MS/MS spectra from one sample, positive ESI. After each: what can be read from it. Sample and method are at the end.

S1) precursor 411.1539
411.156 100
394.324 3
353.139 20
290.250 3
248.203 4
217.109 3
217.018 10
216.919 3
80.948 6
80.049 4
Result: Unassigned. Retention time: 837 s.

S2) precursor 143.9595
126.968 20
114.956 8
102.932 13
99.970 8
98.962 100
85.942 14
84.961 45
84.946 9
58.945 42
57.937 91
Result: Reads as inorganic or metal-containing ion. (p = 0.80). Retention time: 849 s.

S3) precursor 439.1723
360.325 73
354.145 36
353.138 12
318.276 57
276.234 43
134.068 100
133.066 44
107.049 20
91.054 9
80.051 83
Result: Fragments with one fitting formula: 91.054 C7H7+, 80.051 C5H6N+. Retention time: 840 s.

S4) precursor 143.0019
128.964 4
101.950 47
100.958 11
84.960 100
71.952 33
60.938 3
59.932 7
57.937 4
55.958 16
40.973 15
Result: Reads as inorganic or metal-containing ion. (p = 0.80). Retention time: 849 s.

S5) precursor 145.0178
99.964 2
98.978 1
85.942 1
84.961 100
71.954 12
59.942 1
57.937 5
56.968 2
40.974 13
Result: Reads as inorganic or metal-containing ion. (p = 0.80). Retention time: 849 s.

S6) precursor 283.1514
283.152 100 C13H24NaO5+ (precursor)
248.248 41
109.109 19
96.092 18
93.071 17 C7H9+
89.061 36 C4H9O2+
85.104 11
83.086 20 C6H11+
81.069 15 C6H9+
69.072 22
Result: Tentative composition C13H24NaO5+. This spectrum alone may not be enough to confirm it. (p = 0.68). Retention time: 842 s.

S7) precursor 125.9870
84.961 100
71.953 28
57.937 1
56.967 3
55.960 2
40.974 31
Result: Reads as inorganic or metal-containing ion. A better scan would help confirm this. (p = 0.72). Retention time: 847 s.

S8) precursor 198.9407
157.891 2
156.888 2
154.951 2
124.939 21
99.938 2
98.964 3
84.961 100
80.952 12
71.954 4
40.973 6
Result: Reads as inorganic or metal-containing ion. (p = 0.80). Retention time: 849 s.

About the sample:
Source given for the study: unidentified soil organisms
Acquired on: TripleTOF 5600
This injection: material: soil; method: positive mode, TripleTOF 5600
Study: Nitrogen deposition soil samples
